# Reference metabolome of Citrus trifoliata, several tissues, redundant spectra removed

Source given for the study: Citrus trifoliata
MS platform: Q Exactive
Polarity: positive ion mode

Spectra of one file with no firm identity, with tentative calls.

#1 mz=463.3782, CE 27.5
- 446.3698[43%]
- 445.3674[100%] = C29H49O3+ (H2O lost)
- 428.3593[48%]
- 427.3569[54%] = C29H47O2+ (2 H2O lost)
- 403.3562[32%]
- 287.2015[24%]
- 213.1630[27%]
- 159.1175[22%] = C12H15+
- 147.1161[25%] = C11H15+
- 145.1022[26%] = C11H13+
- 135.1168[46%] = C10H15+
- 133.1015[41%] = C10H13+
- 131.0859[25%] = C10H11+
- 123.1177[27%] = C9H15+
- 121.1015[33%] = C9H13+
- 119.0858[43%] = C9H11+
- 111.1168[23%] = C8H15+
- 109.1016[66%] = C8H13+
- 107.0860[64%] = C8H11+
- 105.0706[36%] = C8H9+
- 95.0863[81%] = C7H11+
- 93.0704[66%] = C7H9+
- 91.0551[36%] = C7H7+
- 83.0862[40%] = C6H11+
- 81.0706[88%] = C6H9+
- 79.0548[30%] = C6H7+
- 71.0863[38%] = C5H11+
- 69.0706[76%] = C5H9+
- 67.0550[35%] = C5H7+
- 57.0707[34%] = C4H9+
Annotation?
C29H51O4+; most likely C29H50O4 as [M+H]+. No structure assigned.

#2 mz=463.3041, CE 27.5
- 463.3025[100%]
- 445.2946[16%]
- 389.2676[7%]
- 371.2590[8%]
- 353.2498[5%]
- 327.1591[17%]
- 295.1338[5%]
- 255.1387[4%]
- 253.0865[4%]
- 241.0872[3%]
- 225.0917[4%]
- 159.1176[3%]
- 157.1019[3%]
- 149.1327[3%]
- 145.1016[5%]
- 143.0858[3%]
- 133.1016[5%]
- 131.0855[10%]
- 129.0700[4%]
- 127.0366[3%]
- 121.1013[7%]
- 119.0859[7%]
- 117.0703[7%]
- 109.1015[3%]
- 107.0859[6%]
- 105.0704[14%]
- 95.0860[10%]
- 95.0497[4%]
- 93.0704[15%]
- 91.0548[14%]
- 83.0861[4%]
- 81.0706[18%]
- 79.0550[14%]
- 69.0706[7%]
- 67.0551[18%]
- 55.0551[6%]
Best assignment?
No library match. Formula: undetermined. Mass differences fit H2O to 445.2946. By mass alone: 149.1327 C11H17+, 145.1016 C11H13+, 143.0858 C11H11+, 133.1016 C10H13+, 131.0855 C10H11+, 129.0700 C10H9+, 121.1013 C9H13+, 119.0859 C9H11+, 117.0703 C9H9+, 109.1015 C8H13+, 107.0859 C8H11+, 105.0704 C8H9+, 95.0860 C7H11+, 95.0497 C6H7O+, 93.0704 C7H9+, 91.0548 C7H7+, 83.0861 C6H11+.

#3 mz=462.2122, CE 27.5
- 301.0708[36%] = C16H13O6+
- 300.1596[53%] = C18H22NO3+
- 255.1379[19%] = C17H19O2+
- 244.0971[18%] = C14H14NO3+
- 227.1425[5%] = C16H19O+
- 218.0817[6%] = C12H12NO3+
- 199.0754[5%] = C13H11O2+
- 192.0657[5%] = C10H10NO3+
- 178.0499[100%] = C9H8NO3+
- 173.0966[5%] = C12H13O+
- 171.0806[5%] = C12H11O+
- 151.0388[7%] = C8H7O3+
- 135.0442[73%] = C8H7O2+
- 134.0599[4%] = C8H8NO+
- 134.0364[6%]
- 133.0287[6%] = C8H5O2+
- 127.0391[7%] = C6H7O3+
- 123.1170[26%] = C9H15+
- 121.1013[7%] = C9H13+
- 109.1016[44%] = C8H13+
- 109.0286[5%] = C6H5O2+
- 107.0860[5%] = C8H11+
- 107.0495[8%] = C7H7O+
- 105.0702[4%] = C8H9+
- 97.0288[8%] = C5H5O2+
- 95.0861[9%] = C7H11+
- 95.0496[5%] = C6H7O+
- 86.0972[5%] = C5H12N+
- 85.0291[23%] = C4H5O2+
- 81.0706[21%] = C6H9+
- 81.0342[7%] = C5H5O+
- 79.0549[9%] = C6H7+
- 72.0087[8%] = C2H2NO2+
- 69.0707[6%] = C5H9+
- 69.0343[9%] = C4H5O+
- 67.0551[14%] = C5H7+
What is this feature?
Tentative composition C24H32NO8+.

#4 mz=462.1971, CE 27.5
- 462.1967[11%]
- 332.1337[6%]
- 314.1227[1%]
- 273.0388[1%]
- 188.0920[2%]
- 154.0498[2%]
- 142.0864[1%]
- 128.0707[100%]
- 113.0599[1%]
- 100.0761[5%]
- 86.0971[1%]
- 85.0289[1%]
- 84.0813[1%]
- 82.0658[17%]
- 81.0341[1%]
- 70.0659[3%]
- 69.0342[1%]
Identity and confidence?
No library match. Formula candidates: C20H32NO11+ (66% of fragment height). By mass alone: 128.0707 C6H10NO2+.

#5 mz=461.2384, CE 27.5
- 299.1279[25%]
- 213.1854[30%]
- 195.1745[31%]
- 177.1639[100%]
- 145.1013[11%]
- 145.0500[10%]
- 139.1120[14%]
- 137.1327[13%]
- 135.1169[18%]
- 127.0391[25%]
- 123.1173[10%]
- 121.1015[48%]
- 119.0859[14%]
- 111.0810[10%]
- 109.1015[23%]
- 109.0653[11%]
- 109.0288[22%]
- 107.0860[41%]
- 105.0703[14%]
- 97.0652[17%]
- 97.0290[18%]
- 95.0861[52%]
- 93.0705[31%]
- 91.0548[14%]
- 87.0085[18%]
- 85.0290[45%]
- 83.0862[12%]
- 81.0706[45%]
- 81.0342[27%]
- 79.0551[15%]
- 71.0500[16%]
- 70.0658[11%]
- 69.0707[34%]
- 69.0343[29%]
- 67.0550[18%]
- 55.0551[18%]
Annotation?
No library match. Formula: undetermined. Mass differences fit C12H20O10 to 137.1327. By mass alone: 145.1013 C11H13+, 145.0500 C6H9O4+, 139.1120 C9H15O+, 137.1327 C10H17+, 135.1169 C10H15+, 127.0391 C6H7O3+, 123.1173 C9H15+, 121.1015 C9H13+, 119.0859 C9H11+, 111.0810 C7H11O+, 109.1015 C8H13+, 109.0653 C7H9O+, 109.0288 C6H5O2+, 107.0860 C8H11+, 105.0703 C8H9+, 97.0652 C6H9O+, 97.0290 C5H5O2+, 95.0861 C7H11+, 93.0705 C7H9+.

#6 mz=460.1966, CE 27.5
- 337.1908[5%]
- 310.1459[6%]
- 298.1440[100%] = C18H20NO3+
- 256.0958[8%]
- 253.1228[19%] = C17H17O2+
- 242.0810[15%] = C14H12NO3+
- 238.0865[10%] = C15H12NO2+
- 227.1428[4%]
- 226.1353[9%]
- 225.1278[4%] = C16H17O+
- 211.1124[11%] = C15H15O+
- 211.0760[13%] = C14H11O2+
- 195.0807[5%] = C14H11O+
- 192.0658[7%] = C10H10NO3+
- 185.0957[6%] = C13H13O+
- 183.0809[8%] = C13H11O+
- 178.0499[13%] = C9H8NO3+
- 175.0392[5%] = C10H7O3+
- 135.0444[11%] = C8H7O2+
- 133.1014[4%] = C10H13+
- 127.0391[6%] = C6H7O3+
- 121.1012[6%] = C9H13+
- 119.0856[5%] = C9H11+
- 109.1016[6%] = C8H13+
- 109.0288[5%] = C6H5O2+
- 107.0859[7%] = C8H11+
- 105.0703[5%] = C8H9+
- 105.0338[9%] = C7H5O+
- 97.0291[5%] = C5H5O2+
- 93.0705[5%] = C7H9+
- 91.0548[5%] = C7H7+
- 85.0291[19%] = C4H5O2+
- 81.0343[6%] = C5H5O+
- 72.0088[18%] = C2H2NO2+
- 70.0660[4%]
- 69.0343[11%] = C4H5O+
Best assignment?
C24H30NO8+; most likely C24H29NO8 as [M+H]+. No structure assigned.

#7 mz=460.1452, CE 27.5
- 288.1083[4%] = C12H18NO7+
- 270.0973[12%] = C12H16NO6+
- 246.1449[2%]
- 246.0971[2%]
- 228.0852[2%]
- 162.0761[6%] = C6H12NO4+
- 156.0769[5%]
- 154.0501[2%]
- 145.0498[2%]
- 144.0657[52%] = C6H10NO3+
- 136.0757[2%]
- 133.0609[2%]
- 129.1026[4%]
- 129.0547[2%]
- 128.0707[3%]
- 127.0394[4%]
- 120.0659[17%] = C4H10NO3+
- 116.0710[49%] = C5H10NO2+
- 110.0715[5%]
- 109.0291[6%] = C6H5O2+
- 102.0555[8%] = C4H8NO2+
- 98.0605[8%] = C5H8NO+
- 97.0288[4%]
- 88.0399[2%]
- 86.0971[15%] = C5H12N+
- 85.0293[4%] = C4H5O2+
- 84.0815[5%] = C5H10N+
- 84.0451[7%] = C4H6NO+
- 81.0341[4%]
- 74.0608[100%] = C3H8NO+
- 72.0816[7%] = C4H10N+
- 70.0660[11%] = C4H8N+
- 69.0345[4%] = C4H5O+
- 60.0451[2%]
- 56.0503[6%] = C3H6N+
- 55.0551[2%]
Identity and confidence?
C19H26NO12+; most likely C19H25NO12 as [M+H]+. No structure assigned.

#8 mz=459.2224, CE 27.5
- 297.1478[3%]
- 255.1381[9%]
- 212.1721[4%]
- 211.1693[100%] = C13H23O2+
- 193.1589[17%] = C13H21O+
- 175.1482[20%] = C13H19+
- 165.1275[4%]
- 149.1321[4%]
- 137.0960[21%] = C9H13O+
- 135.1170[15%] = C10H15+
- 133.1013[11%] = C10H13+
- 127.0390[4%] = C6H7O3+
- 123.1168[3%]
- 123.0806[12%] = C8H11O+
- 121.1015[8%] = C9H13+
- 119.0858[12%] = C9H11+
- 111.0808[10%] = C7H11O+
- 109.1015[19%] = C8H13+
- 109.0286[4%]
- 107.0860[7%] = C8H11+
- 105.0701[5%] = C8H9+
- 105.0186[3%]
- 97.0653[3%]
- 97.0289[3%]
- 95.0861[13%] = C7H11+
- 93.0703[6%] = C7H9+
- 91.0547[3%]
- 87.0082[5%] = C3H3O3+
- 85.0290[8%] = C4H5O2+
- 81.0705[9%] = C6H9+
- 81.0343[5%] = C5H5O+
- 79.0548[3%]
- 69.0705[4%] = C5H9+
- 69.0342[5%] = C4H5O+
- 67.0550[5%] = C5H7+
- 55.0549[3%]
Which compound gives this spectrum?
Tentatively CC1=CC(=O)CC(C)(C)C1CCC(C)OC1OC(COC(=O)CC(=O)O)C(O)C(O)C1O or a related isomer (C22H34O10, [M+H]+).
Chance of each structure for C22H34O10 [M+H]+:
CC1=CC(=O)CC(C)(C)C1CCC(C)OC1OC(COC(=O)CC(=O)O)C(O)C(O)C1O: 0.66
not listed: 0.34

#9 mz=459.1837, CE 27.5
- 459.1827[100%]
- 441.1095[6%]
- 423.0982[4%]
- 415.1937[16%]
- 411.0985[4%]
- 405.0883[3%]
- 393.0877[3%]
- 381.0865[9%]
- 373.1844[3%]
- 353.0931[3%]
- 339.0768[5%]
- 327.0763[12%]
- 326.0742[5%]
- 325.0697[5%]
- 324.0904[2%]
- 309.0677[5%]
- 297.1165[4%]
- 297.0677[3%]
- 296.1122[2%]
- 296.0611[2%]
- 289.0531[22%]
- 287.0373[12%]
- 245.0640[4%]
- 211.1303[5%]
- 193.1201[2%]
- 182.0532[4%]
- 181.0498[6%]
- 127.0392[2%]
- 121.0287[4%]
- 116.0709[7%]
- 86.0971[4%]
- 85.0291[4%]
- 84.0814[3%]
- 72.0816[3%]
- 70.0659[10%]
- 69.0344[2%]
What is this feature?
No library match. Formula: undetermined. Mass differences fit CO2 to 415.1937, C3H2O3 to 373.1844. By mass alone: 127.0392 C6H7O3+, 116.0709 C5H10NO2+.

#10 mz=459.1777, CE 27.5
- 459.1780[100%] = C26H28NaO6+ precursor
- 392.1184[3%]
- 391.1155[56%] = C21H20NaO6+ (C5H8 lost)
- 390.1071[7%] = C21H19NaO6+•
- 375.0845[4%] = C20H16NaO6+ (C6H12 lost)
- 367.2270[3%]
- 337.2105[4%]
- 337.1413[19%] = C19H22NaO4+
- 331.0581[11%] = C18H12NaO5+
- 285.0746[4%] = C14H14NaO5+
- 269.0784[36%] = C14H14NaO4+
- 268.0701[3%]
- 227.0317[8%] = C11H8NaO4+
- 201.1638[3%] = C15H21+
- 198.0294[3%]
- 163.0952[3%]
- 162.0914[4%]
- 133.1015[4%] = C10H13+
- 131.0855[4%] = C10H11+
- 121.1015[3%] = C9H13+
- 119.0861[4%] = C9H11+
- 117.0701[3%] = C9H9+
- 109.1015[4%] = C8H13+
- 107.0859[4%] = C8H11+
- 105.0703[5%] = C8H9+
- 105.0339[9%] = C7H5O+
- 97.1019[3%] = C7H13+
- 95.0862[6%] = C7H11+
- 93.0705[4%] = C7H9+
- 91.0550[6%] = C7H7+
- 83.0862[3%] = C6H11+
- 81.0707[6%] = C6H9+
- 79.0550[5%] = C6H7+
- 69.0706[4%] = C5H9+
- 67.0551[5%] = C5H7+
- 55.0551[5%] = C4H7+
Identity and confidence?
Tentative composition C26H28NaO6+.

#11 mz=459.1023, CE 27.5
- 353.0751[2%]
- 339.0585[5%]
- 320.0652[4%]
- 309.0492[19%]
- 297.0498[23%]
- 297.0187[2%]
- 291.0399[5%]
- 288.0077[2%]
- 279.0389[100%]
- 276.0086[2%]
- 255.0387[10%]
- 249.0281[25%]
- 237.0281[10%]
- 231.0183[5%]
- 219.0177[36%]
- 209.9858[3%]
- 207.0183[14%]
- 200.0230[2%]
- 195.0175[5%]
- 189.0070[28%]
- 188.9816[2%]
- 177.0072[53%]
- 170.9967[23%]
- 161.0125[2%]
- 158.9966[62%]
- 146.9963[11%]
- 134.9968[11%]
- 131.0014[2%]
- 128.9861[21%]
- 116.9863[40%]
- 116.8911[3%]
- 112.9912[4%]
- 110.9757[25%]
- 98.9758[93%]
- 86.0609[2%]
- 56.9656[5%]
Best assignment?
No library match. Formula: undetermined. Mass differences fit C6H10O5 to 297.0498, C6H12O6 to 279.0389, C12H20O10 to 134.9968.

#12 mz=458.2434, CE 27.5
- 458.2437[4%] = C28H32N3O3+ precursor
- 337.1901[3%]
- 336.2070[38%] = C21H26N3O+
- 233.1649[27%] = C14H21N2O+
- 176.1071[9%] = C11H14NO+
- 175.1231[2%]
- 162.0914[63%] = C10H12NO+
- 161.1075[13%] = C10H13N2+
- 134.0601[5%] = C8H8NO+
- 112.1123[4%]
- 105.0339[100%] = C7H5O+
- 95.0497[5%] = C6H7O+
- 84.0815[3%]
- 77.0390[1%]
- 53.0395[2%]
Identity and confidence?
[M+H]+ of C28H31N3O3; best candidate, uncertain: N-[4-[3-benzamidopropyl(benzoyl)amino]butyl]benzamide, O=C(NCCCCN(CCCNC(=O)c1ccccc1)C(=O)c1ccccc1)c1ccccc1. Class: Benzene and substituted derivatives.
Chance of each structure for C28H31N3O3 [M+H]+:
N-[4-[3-benzamidopropyl(benzoyl)amino]butyl]benzamide, O=C(NCCCCN(CCCNC(=O)c1ccccc1)C(=O)c1ccccc1)c1ccccc1: 0.54
not listed: 0.46

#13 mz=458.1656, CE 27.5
- 306.1549[16%] = C13H24NO7+
- 297.1494[6%] = C19H21O3+
- 296.1855[11%] = C16H26NO4+
- 255.1378[20%] = C17H19O2+
- 237.0754[12%] = C12H13O5+
- 219.0653[100%] = C12H11O4+
- 211.1092[7%]
- 207.0654[27%] = C11H11O4+
- 191.0704[11%] = C11H11O3+
- 175.0392[12%] = C10H7O3+
- 147.0441[10%] = C9H7O2+
- 144.1021[10%] = C7H14NO2+
- 131.0495[8%] = C9H7O+
- 127.0390[9%] = C6H7O3+
- 119.0495[9%] = C8H7O+
- 109.0650[8%] = C7H9O+
- 109.0289[8%] = C6H5O2+
- 107.0859[13%] = C8H11+
- 105.0703[11%] = C8H9+
- 97.0288[6%] = C5H5O2+
- 95.0863[11%] = C7H11+
- 95.0497[7%] = C6H7O+
- 93.0705[19%] = C7H9+
- 91.0548[14%] = C7H7+
- 86.0971[25%] = C5H12N+
- 85.0292[13%] = C4H5O2+
- 84.0815[75%] = C5H10N+
- 81.0706[14%] = C6H9+
- 81.0341[13%] = C5H5O+
- 79.0550[9%] = C6H7+
- 72.0815[15%] = C4H10N+
- 72.0453[7%] = C3H6NO+
- 70.0659[23%] = C4H8N+
- 69.0708[6%] = C5H9+
- 69.0343[11%] = C4H5O+
- 67.0551[9%] = C5H7+
Which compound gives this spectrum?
C20H28NO11+; most likely C20H27NO11 as [M+H]+. No structure assigned.

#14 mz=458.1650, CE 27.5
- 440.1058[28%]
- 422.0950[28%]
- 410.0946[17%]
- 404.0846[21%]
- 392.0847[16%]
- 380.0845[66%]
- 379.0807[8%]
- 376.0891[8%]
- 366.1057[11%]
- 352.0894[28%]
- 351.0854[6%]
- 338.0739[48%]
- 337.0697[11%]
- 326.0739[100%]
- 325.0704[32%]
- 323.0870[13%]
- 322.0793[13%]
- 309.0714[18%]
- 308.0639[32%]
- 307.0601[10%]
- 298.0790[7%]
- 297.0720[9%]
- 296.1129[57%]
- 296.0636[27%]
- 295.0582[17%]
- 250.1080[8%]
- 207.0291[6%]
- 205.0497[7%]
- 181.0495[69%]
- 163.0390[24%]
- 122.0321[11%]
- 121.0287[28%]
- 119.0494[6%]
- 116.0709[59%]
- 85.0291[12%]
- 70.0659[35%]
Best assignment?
C20H28NO11+; most likely C20H27NO11 as [M+H]+. No structure assigned.

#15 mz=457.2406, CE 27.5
- 457.2408[100%] = C19H33N6O7+ precursor
- 413.1783[4%] = C16H25N6O7+ (C3H8 lost)
- 279.1930[13%] = C13H23N6O+
- 277.1776[6%] = C13H21N6O+
- 209.1533[9%] = C13H21O2+
- 207.0651[9%] = C11H11O4+
- 203.0523[4%]
- 191.1431[13%] = C13H19O+
- 175.0394[5%] = C10H7O3+
- 173.1326[10%] = C13H17+
- 149.0961[20%] = C10H13O+
- 147.0441[3%] = C9H7O2+
- 133.1012[14%] = C10H13+
- 131.0852[4%] = C10H11+
- 127.0393[6%] = C6H7O3+
- 121.1015[2%] = C9H13+
- 109.0287[4%] = C6H5O2+
- 107.0857[3%] = C8H11+
- 105.0703[5%] = C8H9+
- 105.0186[3%] = C3H5O4+
- 97.0653[4%] = C6H9O+
- 97.0289[3%] = C5H5O2+
- 95.0859[4%] = C7H11+
- 95.0497[2%] = C6H7O+
- 93.0705[4%] = C7H9+
- 91.0547[6%] = C7H7+
- 87.0082[3%] = C3H3O3+
- 86.0970[5%] = C5H12N+
- 85.0290[10%] = C4H5O2+
- 84.0813[3%] = C5H10N+
- 81.0705[2%] = C6H9+
- 81.0342[6%] = C5H5O+
- 79.0549[2%] = C6H7+
- 72.0816[4%] = C4H10N+
- 70.0659[8%] = C4H8N+
- 69.0343[5%] = C4H5O+
Annotation?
Tentative composition C19H33N6O7+. This spectrum alone may not be enough to confirm it.

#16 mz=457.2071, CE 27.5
- 295.1401[5%] = C12H23O8+
- 209.1537[67%] = C13H21O2+
- 191.1432[70%] = C13H19O+
- 173.1325[16%] = C13H17+
- 163.1477[14%] = C12H19+
- 151.1118[74%] = C10H15O+
- 149.1325[17%] = C11H17+
- 149.0960[13%] = C10H13O+
- 147.1170[8%] = C11H15+
- 144.0809[30%]
- 137.0963[10%] = C9H13O+
- 135.1167[7%] = C10H15+
- 135.0804[10%] = C9H11O+
- 133.1013[17%] = C10H13+
- 131.0856[5%] = C10H11+
- 127.0391[7%] = C6H7O3+
- 125.0965[14%] = C8H13O+
- 123.0809[5%] = C8H11O+
- 121.1014[27%] = C9H13+
- 121.0287[100%] = C7H5O2+
- 119.0857[6%] = C9H11+
- 109.1017[15%] = C8H13+
- 109.0652[5%] = C7H9O+
- 109.0288[5%] = C6H5O2+
- 107.0858[31%] = C8H11+
- 105.0701[8%] = C8H9+
- 95.0860[18%] = C7H11+
- 93.0704[8%] = C7H9+
- 91.0547[7%] = C7H7+
- 85.0290[11%] = C4H5O2+
- 83.0497[9%] = C5H7O+
- 81.0705[9%] = C6H9+
- 81.0340[8%] = C5H5O+
- 79.0548[5%] = C6H7+
- 69.0705[6%] = C5H9+
- 69.0343[15%] = C4H5O+
Identity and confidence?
C22H33O10+; most likely C22H32O10 as [M+H]+. No structure assigned.
Chance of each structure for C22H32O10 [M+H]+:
CC1=CC(=O)CC(C)(C)C1C=CC(C)OC1OC(COC(=O)CC(=O)O)C(O)C(O)C1O (in silico): 0.14
not listed: 0.86
